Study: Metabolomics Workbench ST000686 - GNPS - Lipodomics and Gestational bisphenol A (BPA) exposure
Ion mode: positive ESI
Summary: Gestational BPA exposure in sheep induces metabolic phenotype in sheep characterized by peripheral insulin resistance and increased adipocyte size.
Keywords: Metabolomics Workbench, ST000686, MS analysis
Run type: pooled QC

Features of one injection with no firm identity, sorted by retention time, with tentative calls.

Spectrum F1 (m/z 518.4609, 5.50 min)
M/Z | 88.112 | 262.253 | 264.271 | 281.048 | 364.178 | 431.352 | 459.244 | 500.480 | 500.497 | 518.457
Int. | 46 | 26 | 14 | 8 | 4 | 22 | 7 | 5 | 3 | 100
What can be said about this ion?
Tentative formulas, best first: C33H60NO3+, score 0.23. By mass alone: 88.112 C5H14N+.

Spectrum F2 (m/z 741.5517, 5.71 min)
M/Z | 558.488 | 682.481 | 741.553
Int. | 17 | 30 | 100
ion | - | C36H70NNaO7P+ (C3H9N lost) | precursor
Best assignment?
Likely formula C39H79N2O7P ([M+Na]+, ion C39H79N2NaO7P+). Estimated probability 0.97.

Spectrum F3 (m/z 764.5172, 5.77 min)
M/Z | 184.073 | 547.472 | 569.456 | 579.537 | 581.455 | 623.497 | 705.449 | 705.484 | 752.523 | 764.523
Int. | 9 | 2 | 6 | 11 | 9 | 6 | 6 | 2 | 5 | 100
ion | - | - | - | C37H71O4+ | - | C39H68NaO4+ | C38H67NaO8P+ (C3H9N lost) | - | - | precursor
Best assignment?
Tentative composition C41H76NNaO8P+. Estimated probability 0.56.

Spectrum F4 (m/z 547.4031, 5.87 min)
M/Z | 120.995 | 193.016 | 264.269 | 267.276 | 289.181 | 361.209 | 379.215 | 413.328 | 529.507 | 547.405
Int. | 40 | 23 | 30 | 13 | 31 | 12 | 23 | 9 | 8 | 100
ion | C3H5O3S+ | C6H9O5S+ | - | - | C18H25O3+ | - | C18H35O6S+ | C24H45O5+ | - | precursor
What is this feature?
Likely formula C30H58O6S ([M+H]+, ion C30H59O6S+). Estimated probability 0.89.
Structure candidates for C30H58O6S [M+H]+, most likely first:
Propanoic acid, 3,3'-sulfonylbis-, didodecyl ester, CCCCCCCCCCCCOC(=O)CCS(=O)(=O)CCC(=O)OCCCCCCCCCCCC, p=0.49
something else, p=0.51

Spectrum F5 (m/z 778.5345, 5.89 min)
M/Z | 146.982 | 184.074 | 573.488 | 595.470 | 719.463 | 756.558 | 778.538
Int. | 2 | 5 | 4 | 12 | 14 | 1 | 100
ion | C2H5NaO4P+ | - | - | - | C39H69NaO8P+ (C3H9N lost) | - | precursor
Best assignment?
Tentative composition C42H78NNaO8P+. Estimated probability 0.51.

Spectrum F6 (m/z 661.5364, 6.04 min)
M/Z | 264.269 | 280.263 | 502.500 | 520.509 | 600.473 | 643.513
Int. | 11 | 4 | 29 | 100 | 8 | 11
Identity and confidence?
Tentative formulas, best first: C36H73N2O8+, score 0.18.

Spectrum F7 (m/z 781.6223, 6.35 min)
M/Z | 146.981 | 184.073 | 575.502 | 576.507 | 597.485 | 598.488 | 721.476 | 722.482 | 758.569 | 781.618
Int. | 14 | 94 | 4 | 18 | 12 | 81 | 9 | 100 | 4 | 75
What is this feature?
Composition C45H86N2O6P+; not identified further.

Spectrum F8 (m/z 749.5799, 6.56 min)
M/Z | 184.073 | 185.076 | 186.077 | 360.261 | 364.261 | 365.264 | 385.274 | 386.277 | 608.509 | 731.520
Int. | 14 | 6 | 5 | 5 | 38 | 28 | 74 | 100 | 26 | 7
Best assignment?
Tentative formulas, best first: C40H82N2O8P+, score 0.27.

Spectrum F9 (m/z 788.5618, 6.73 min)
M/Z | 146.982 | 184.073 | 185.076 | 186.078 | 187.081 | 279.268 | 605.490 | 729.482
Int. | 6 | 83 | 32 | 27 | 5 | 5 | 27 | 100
ion | C2H5NaO4P+ | - | - | - | - | - | - | C41H71NaO7P+ (C3H9N lost)
Which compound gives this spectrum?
Probably PC O-36:5, C44H80NO7P, as [M+Na]+. Estimated probability 0.88.

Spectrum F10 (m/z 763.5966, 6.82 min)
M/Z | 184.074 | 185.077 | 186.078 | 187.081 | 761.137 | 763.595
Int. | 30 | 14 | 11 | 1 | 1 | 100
ion | C5H15NO4P+ | - | C11H10N2O+• | - | - | precursor
Best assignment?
Tentative composition C41H84N2O8P+. Estimated probability 0.68.

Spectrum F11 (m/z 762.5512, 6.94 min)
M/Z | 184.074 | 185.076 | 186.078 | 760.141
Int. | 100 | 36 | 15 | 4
ion | C5H15NO4P+ | - | - | -
Which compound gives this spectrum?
Tentative composition C44H77NO7P+. Estimated probability 0.78.

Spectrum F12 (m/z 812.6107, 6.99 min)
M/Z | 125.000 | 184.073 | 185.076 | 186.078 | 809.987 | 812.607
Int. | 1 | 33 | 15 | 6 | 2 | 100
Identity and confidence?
Probably PC 38:4, C46H84NO8P, as [M+H]+. What was isolated is the M+2 isotope of that ion. Estimated probability 0.72.

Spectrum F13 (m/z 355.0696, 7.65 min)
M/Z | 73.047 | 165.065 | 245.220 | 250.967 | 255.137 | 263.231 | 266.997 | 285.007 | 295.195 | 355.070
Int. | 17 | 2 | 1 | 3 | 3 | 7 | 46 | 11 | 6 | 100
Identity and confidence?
Likely siloxane background ion. A better scan would help confirm this. Estimated probability 0.93.

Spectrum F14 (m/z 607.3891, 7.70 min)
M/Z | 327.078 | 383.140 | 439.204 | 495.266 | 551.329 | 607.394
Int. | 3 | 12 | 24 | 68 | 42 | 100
ion | C18H16O4P+ | C22H24O4P+ | C26H32O4P+ | C30H40O4P+ | C34H48O4P+ (C4H8 lost) | precursor
Which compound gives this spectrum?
Likely formula C38H55O4P ([M+H]+, ion C38H56O4P+). Class: Organic phosphoric acids and derivatives. Estimated probability 0.87.
Structure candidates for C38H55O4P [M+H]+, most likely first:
CC(C)(C)c1ccc(OP(=O)(Oc2ccc(C(C)(C)C)cc2C(C)(C)C)Oc2ccc(C(C)(C)C)cc2C(C)(C)C)cc1 (in silico), p=0.16
(2-tert-butylphenyl) bis(2,4-ditert-butylphenyl) phosphate, CC(C)(C)c1ccc(OP(=O)(Oc2ccccc2C(C)(C)C)Oc2ccc(C(C)(C)C)cc2C(C)(C)C)c(C(C)(C)C)c1, p=0.04
something else, p=0.80

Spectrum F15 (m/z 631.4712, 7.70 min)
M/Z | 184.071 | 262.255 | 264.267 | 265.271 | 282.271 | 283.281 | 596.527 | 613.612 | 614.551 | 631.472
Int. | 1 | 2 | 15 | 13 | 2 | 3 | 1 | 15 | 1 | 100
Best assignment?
Composition C37H68KO5+; not identified further. Another ion of the same compound would help confirm this.
